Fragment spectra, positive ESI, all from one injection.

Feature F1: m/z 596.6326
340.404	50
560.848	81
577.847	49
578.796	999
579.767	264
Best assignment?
Best ion formula, uncertain: C39H82NO2+. This scan alone may not settle the call. Observed at 60.0 min.

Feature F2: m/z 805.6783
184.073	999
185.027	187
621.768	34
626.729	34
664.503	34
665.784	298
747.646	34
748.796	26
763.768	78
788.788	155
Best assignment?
Best ion formula, uncertain: C45H94N2O7P+. Observed at 60.0 min.

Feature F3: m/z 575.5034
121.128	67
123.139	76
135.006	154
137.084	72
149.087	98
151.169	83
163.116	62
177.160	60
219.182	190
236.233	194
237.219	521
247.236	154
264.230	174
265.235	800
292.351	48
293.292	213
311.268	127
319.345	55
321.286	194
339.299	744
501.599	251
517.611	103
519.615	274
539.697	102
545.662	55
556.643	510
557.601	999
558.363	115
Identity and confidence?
Best ion formula, uncertain: C37H67O4+. Some main peaks are unassigned, so the spectrum may be mixed. Observed at 60.1 min.

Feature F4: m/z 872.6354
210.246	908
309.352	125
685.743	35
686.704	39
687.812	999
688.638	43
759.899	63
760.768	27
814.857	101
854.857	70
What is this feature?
Best ion formula, uncertain: C48H91NO10P+. This scan alone may not settle the call. Some main peaks are unassigned, so the spectrum may be mixed. Observed at 60.1 min.

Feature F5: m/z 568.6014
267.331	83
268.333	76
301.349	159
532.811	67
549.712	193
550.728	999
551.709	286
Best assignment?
Composition C37H78NO2+; not identified further. This scan alone may not settle the call. Observed at 60.1 min.

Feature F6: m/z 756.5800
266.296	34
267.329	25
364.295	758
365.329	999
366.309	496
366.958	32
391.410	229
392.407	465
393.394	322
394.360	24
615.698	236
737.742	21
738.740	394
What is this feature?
Best ion formula, uncertain: C43H81NO7P+. What was isolated is the M+2 isotope of that ion. Observed at 60.2 min.

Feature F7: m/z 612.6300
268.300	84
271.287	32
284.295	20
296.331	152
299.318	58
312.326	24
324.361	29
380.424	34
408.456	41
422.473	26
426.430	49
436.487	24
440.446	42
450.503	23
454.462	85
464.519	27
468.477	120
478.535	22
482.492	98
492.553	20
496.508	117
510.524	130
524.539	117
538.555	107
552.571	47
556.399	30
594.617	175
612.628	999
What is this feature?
Precursor loses H2O to 594.617. Candidate ion formulas, none certain: C39H82NO3+ (97% of fragment height). Top candidate: [M+H]+ of C39H81NO3. If C39H82NO3+: fragments: 594.617 C39H80NO2+, 510.524 C33H68NO2+, 296.331 C20H42N+. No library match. Observed at 60.2 min.

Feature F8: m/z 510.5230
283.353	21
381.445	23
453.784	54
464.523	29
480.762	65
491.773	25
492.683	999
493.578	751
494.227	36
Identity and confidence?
Composition C33H68NO2+; not identified further. This scan alone may not settle the call. Some main peaks are unassigned, so the spectrum may be mixed. Observed at 60.2 min.

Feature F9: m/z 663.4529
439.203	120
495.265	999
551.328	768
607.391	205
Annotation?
Precursor loses C4H8 to 607.391. Likely Tris(2,4-di-tert-butylphenyl)phosphate, CC(C)(C)c1ccc(OP(=O)(Oc2ccc(C(C)(C)C)cc2C(C)(C)C)Oc2ccc(C(C)(C)C)cc2C(C)(C)C)c(C(C)(C)C)c1 (C42H63O4P, [M+H]+). Likely class: Organic phosphoric acids and derivatives. Observed at 60.2 min.
Possible structures for C42H63O4P [M+H]+ (probability): Tris(2,4-di-tert-butylphenyl)phosphate, CC(C)(C)c1ccc(OP(=O)(Oc2ccc(C(C)(C)C)cc2C(C)(C)C)Oc2ccc(C(C)(C)C)cc2C(C)(C)C)c(C(C)(C)C)c1, p=0.80; tris(3,5-ditert-butylphenyl) phosphate, CC(C)(C)c1cc(OP(=O)(Oc2cc(C(C)(C)C)cc(C(C)(C)C)c2)Oc2cc(C(C)(C)C)cc(C(C)(C)C)c2)cc(C(C)(C)C)c1, p=0.04; something else, p=0.16

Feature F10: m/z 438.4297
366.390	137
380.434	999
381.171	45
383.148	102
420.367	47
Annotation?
Composition C28H56NO2+; not identified further. This scan alone may not settle the call. Observed at 60.3 min.

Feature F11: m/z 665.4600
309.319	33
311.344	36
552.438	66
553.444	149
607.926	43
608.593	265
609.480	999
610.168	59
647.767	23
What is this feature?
Best ion formula, uncertain: C42H64O4P+. What was isolated is the M+2 isotope of that ion. Observed at 60.3 min.

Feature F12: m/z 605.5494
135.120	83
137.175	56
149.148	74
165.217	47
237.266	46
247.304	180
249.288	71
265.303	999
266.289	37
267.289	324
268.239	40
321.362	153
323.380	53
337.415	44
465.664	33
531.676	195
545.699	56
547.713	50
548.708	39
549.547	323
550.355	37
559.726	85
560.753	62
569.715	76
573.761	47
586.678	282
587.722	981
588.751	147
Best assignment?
Best ion formula, uncertain: C39H73O4+. Observed at 60.3 min.

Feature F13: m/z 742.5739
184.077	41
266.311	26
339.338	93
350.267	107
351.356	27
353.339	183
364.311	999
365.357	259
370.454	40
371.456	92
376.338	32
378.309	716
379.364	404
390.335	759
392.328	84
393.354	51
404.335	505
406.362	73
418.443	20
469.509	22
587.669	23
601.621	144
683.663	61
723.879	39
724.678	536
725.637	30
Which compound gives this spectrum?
Best ion formula, uncertain: C42H81NO7P+. Observed at 60.4 min.

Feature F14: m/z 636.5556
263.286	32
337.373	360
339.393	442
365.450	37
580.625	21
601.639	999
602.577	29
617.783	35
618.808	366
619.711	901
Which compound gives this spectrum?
Composition C39H74NO5+; not identified further. This scan alone may not settle the call. Some main peaks are unassigned, so the spectrum may be mixed. Observed at 60.5 min.

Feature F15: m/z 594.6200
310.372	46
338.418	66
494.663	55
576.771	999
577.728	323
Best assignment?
Likely inorganic or metal-containing ion. Observed at 60.5 min.

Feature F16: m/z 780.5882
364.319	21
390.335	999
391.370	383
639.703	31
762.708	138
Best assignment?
Best ion formula, uncertain: C45H83NO7P+. Likely class: Glycerophospholipids. Observed at 60.5 min.

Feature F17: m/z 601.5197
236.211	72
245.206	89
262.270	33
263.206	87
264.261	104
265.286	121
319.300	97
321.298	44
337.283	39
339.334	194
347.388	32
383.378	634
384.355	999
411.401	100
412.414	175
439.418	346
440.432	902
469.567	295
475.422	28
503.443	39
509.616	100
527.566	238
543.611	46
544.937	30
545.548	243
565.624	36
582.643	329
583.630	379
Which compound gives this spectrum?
Best ion formula, uncertain: C39H69O4+. This scan alone may not settle the call. Some main peaks are unassigned, so the spectrum may be mixed. Observed at 60.5 min.

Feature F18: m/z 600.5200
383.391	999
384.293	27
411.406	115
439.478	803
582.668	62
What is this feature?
Ion C35H70NO6+, likely [M+NH4]+ of C35H66O6; structure open. Likely class: Glycerolipids. This scan alone may not settle the call. Observed at 60.6 min.

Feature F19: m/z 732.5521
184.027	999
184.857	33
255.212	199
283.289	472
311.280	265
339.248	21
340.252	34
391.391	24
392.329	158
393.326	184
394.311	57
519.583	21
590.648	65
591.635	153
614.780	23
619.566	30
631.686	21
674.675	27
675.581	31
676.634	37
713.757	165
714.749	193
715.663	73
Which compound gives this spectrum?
Peaks explained: 394.311 C27H40NO+, 255.212 C19H27+. Best ion formula, uncertain: C40H79NO8P+. Observed at 60.6 min.

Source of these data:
Species: Homo sapiens
Mass spectrometer: LTQ Orbitrap Velos
Preparation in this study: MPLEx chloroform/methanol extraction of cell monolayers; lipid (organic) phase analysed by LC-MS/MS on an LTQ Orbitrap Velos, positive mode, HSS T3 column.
Time: 36 h
Method: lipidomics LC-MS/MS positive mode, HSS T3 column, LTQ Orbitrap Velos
Treatment: mock infection
Material: primary human airway epithelial cells
Project: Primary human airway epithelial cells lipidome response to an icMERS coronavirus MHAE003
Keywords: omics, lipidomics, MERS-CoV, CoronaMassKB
